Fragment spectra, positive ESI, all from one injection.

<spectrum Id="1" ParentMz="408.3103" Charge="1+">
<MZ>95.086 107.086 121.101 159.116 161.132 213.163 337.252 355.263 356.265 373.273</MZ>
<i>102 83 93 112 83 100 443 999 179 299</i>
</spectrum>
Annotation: Tentatively 7alpha-hydroxy-3-oxo-5beta-cholan-24-oate, CC(CCC(=O)O)C1CCC2C3C(O)CC4CC(=O)CCC4(C)C3CCC12C or a related isomer (C24H38O4, [M+NH4]+). Eluted at 347 s.
Possible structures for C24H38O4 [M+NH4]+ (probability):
  Apocholic acid, CC(CCC(=O)O)C1CCC2=C3CCC4CC(O)CCC4(C)C3CC(O)C21C (0.30)
  7alpha-hydroxy-3-oxo-5beta-cholan-24-oate, CC(CCC(=O)O)C1CCC2C3C(O)CC4CC(=O)CCC4(C)C3CCC12C (0.12)
  something else (0.58)
Annotated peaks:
  373.273: C24H37O3+ (H2O + NH3 lost)
  355.263: C24H35O2+ (2 H2O + NH3 lost)
  337.252: C24H33O+ (H9NO3 lost)
  213.163: C16H21+ (C8H21NO4 lost)
  161.132: C12H17+
  159.116: C12H15+
  121.101: C9H13+
  107.086: C8H11+
  95.086: C7H11+

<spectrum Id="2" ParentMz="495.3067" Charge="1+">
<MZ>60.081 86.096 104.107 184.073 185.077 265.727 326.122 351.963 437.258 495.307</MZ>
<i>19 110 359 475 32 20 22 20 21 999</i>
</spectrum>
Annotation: Fragments with one fitting formula: 104.107 C5H14NO+, 86.096 C5H12N+. Often a marker: 104.107 (choline); isomers are possible. Formula candidates: C26H43N2O7+ 0.13. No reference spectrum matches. Eluted at 348 s.

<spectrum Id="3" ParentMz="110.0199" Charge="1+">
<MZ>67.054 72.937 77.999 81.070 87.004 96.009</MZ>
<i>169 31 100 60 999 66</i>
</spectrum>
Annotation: Formula: undetermined. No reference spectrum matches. Eluted at 349 s.

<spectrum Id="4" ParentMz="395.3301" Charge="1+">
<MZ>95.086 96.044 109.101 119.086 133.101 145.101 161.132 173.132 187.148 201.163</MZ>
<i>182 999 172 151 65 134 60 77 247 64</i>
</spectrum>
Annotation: Ion formula probably C28H43O+. This ion alone may not settle the call. Eluted at 350 s.

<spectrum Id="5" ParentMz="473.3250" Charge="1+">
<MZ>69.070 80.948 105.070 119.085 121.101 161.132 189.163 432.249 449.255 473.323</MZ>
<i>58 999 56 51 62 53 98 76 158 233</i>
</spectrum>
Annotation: Ion formula probably C29H45O5+. This scan alone may not settle the call. Some main peaks are unassigned, so the spectrum may be mixed. Eluted at 350 s.

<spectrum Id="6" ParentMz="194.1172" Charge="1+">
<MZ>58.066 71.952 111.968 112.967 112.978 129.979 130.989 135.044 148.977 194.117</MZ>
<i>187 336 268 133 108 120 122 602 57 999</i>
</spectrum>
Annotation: Likely formula C11H16NO2 ([M]+, ion C11H16NO2+). Eluted at 351 s.

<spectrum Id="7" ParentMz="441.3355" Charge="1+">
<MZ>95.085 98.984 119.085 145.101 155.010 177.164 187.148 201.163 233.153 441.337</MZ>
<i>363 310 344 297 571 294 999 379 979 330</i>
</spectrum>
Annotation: The ion is C29H45O3+. This scan alone may not settle the call. Eluted at 351 s.
Annotated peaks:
  441.337: precursor
  233.153: C15H21O2+
  201.163: C15H21+
  187.148: C14H19+
  177.164: C13H21+
  145.101: C11H13+
  119.085: C9H11+
  95.085: C7H11+

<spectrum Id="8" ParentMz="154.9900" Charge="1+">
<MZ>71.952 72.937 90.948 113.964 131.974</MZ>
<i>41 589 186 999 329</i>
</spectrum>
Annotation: Likely inorganic or metal-containing ion. Eluted at 352 s.

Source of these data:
Species: Rattus
Instrument: Q Exactive
Study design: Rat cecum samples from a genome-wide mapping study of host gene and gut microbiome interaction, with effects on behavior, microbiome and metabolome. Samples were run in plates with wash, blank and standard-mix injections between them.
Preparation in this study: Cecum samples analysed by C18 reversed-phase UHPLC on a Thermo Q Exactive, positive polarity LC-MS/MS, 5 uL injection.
Material: cecum
Method: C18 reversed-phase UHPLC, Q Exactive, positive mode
Title: SEED - Rat Cecum
MassIVE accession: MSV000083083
